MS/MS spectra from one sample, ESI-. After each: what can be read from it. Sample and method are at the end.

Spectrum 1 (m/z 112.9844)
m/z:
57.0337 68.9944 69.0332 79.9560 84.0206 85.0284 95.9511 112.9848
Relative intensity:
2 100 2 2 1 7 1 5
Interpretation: Likely Trifluoroacetic acid, O=C(O)C(F)(F)F (C2HF3O2, [M-H]-). Class: Carboxylic acids and derivatives. (p = 0.82).
Chance of each structure for C2HF3O2 [M-H]-: Trifluoroacetic acid, O=C(O)C(F)(F)F: 82%; other: 18%
Peaks: 68.9944: CF3- (loss of CO2); 112.9848: C2F3O2- precursor

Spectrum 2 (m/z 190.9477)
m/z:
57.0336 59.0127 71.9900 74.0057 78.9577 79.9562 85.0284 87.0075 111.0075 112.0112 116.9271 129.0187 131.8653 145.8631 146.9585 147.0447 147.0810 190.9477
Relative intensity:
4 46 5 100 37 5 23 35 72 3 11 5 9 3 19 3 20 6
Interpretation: Ion formula probably C7H3Cl2O2-. What was isolated is the M+2 isotope of that ion.

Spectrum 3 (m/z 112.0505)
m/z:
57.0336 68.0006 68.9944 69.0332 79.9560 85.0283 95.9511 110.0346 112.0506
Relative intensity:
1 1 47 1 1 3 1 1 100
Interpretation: Ion formula probably C4H6N3O-.

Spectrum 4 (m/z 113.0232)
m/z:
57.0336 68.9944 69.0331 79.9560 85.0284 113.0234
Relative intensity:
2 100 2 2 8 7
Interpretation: Likely formula C5H6O3 ([M-H]-, ion C5H5O3-). Some main peaks are unassigned, so the spectrum may be mixed.

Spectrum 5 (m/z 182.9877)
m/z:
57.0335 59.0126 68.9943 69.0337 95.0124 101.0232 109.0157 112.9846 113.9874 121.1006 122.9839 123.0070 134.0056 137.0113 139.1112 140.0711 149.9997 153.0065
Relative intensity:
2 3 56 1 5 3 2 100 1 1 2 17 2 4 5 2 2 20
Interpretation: Composition C3HF6O2-; not identified further. A better scan would help confirm this. (p = 0.95).
Peaks: 68.9943: CF3-; 112.9846: C2F3O2- (loss of CHF3)

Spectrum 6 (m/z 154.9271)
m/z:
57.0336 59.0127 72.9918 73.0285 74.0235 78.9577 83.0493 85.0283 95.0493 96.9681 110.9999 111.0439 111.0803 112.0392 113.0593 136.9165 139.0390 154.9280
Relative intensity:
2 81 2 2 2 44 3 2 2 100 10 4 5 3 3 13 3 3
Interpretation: Losses from the precursor: H2O to 136.9165.

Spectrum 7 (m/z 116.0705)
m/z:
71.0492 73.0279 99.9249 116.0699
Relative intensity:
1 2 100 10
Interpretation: Composition C5H10NO2-; not identified further. Some main peaks are unassigned, so the spectrum may be mixed.

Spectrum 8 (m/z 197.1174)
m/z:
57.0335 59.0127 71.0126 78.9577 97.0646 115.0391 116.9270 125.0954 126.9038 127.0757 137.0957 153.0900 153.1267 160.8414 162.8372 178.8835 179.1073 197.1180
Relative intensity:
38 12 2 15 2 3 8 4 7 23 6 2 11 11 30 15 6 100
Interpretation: Losses from the precursor: CO2 to 153.1267, C2H4O2 to 137.0957. Small ions: 127.0757 C7H11O2-, 115.0391 C5H7O3-, 71.0126 C3H3O2-, 59.0127 C2H3O2-, 57.0335 C3H5O-.

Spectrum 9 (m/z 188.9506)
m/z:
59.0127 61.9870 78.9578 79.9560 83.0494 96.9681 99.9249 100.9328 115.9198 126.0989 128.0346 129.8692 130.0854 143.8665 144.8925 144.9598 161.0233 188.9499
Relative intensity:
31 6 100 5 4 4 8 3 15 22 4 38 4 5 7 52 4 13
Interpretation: Likely formula C7H4Cl2O2 ([M-H]-, ion C7H3Cl2O2-). (p = 0.87).
Peaks: 78.9578: CClO2-; 144.9598: C6H3Cl2- (loss of CO2); 188.9499: C7H3Cl2O2- precursor

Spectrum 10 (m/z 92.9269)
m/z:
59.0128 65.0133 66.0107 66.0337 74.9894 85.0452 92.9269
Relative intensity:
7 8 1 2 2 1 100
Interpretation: Unknown.

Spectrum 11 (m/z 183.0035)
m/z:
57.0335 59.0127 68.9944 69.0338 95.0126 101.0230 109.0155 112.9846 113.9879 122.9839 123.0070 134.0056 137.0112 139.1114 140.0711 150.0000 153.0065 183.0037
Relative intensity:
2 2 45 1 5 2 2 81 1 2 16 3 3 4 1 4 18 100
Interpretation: Likely formula C6H4N2O5 ([M-H]-, ion C6H3N2O5-). Some main peaks are unassigned, so the spectrum may be mixed.

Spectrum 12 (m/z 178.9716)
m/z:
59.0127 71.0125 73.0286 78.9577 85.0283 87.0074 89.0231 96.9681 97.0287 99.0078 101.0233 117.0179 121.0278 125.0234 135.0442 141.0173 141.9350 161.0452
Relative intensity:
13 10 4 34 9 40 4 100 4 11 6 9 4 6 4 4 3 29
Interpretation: Likely salt cluster ion: C2H5O6PNa-. (p = 0.95).

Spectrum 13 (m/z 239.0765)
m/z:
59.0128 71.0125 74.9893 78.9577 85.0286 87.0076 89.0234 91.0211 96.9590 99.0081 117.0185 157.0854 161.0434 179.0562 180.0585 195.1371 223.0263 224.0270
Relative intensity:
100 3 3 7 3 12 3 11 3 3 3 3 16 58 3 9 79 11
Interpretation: Composition C8H15O8-; not identified further.

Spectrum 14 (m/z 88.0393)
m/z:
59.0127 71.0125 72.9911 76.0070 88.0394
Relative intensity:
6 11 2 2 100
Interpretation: Likely formula C3H7NO2 ([M-H]-, ion C3H6NO2-). A better scan would help confirm this. (p = 0.81).
Peaks: 59.0127: C2H3O2- (loss of CH3N); 71.0125: C3H3O2- (loss of NH3); 88.0394: C3H6NO2- precursor

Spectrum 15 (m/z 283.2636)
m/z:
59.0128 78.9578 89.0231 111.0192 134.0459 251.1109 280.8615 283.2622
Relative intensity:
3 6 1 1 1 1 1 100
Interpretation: Likely formula C18H36O2 ([M-H]-, ion C18H35O2-).

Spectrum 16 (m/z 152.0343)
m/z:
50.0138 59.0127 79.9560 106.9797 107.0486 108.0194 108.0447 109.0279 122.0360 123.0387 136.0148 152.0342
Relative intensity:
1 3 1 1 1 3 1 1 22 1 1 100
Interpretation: Likely formula C7H7NO3 ([M-H]-, ion C7H6NO3-).

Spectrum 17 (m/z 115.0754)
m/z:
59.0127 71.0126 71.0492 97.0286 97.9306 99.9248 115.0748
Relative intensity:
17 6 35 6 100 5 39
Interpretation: Losses from the precursor: C4H8 to 59.0127. Small ions: 71.0126 C3H3O2-, 59.0127 C2H3O2-.

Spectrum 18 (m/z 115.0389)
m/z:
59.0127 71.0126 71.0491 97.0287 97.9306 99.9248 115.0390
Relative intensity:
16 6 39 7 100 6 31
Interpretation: Likely formula C5H8O3 ([M-H]-, ion C5H7O3-).

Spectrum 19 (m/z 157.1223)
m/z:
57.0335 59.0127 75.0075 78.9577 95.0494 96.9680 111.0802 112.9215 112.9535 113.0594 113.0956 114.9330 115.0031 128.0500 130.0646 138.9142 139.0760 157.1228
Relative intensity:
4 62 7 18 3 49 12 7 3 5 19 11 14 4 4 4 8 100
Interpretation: Likely formula C9H18O2 ([M-H]-, ion C9H17O2-).

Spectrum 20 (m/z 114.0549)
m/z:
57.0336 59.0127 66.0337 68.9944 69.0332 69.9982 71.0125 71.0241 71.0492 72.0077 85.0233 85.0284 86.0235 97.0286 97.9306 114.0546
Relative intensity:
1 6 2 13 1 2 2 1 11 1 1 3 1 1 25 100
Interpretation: Likely formula C5H9NO2 ([M-H]-, ion C5H8NO2-).

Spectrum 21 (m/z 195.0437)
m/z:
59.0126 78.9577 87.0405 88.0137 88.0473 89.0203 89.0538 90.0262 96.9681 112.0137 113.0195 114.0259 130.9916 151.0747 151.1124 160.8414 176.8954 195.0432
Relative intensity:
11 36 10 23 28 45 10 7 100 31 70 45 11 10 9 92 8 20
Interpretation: Small ions: 59.0126 C2H3O2-.

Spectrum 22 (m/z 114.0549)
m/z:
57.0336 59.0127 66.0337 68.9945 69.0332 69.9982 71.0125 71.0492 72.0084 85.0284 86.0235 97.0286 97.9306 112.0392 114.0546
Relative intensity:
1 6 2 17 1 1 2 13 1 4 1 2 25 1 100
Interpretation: Likely formula C5H9NO2 ([M-H]-, ion C5H8NO2-).

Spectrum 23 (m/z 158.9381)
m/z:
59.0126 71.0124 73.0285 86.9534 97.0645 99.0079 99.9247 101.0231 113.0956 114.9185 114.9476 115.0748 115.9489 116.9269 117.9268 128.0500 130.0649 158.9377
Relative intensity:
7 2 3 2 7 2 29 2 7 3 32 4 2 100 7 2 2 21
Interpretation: Likely iron adduct ion: FeC3H3O4-. (p = 0.95).

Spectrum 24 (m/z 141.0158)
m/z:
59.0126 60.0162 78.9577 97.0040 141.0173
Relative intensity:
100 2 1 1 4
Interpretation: Ion formula probably C4H6NaO4-. This ion alone may not settle the call. (p = 0.79).
Peaks: 59.0126: C2H3O2- (loss of C2H3NaO2)

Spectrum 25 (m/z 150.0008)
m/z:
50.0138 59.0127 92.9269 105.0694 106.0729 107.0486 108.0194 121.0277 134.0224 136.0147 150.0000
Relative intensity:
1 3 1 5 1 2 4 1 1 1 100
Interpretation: No annotation.

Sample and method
Source given for the study: Rattus norvegicus
Acquired on: Thermo Q Exactive HF-X Orbitrap
Method: negative ion mode, reversed phase HSS T3
This injection: chromatography: Reversed phase; ACQUITY UPLC HSS T3 (100 x 2.1mm,1.8um); material: Rat H9C2 cell line
Dataset: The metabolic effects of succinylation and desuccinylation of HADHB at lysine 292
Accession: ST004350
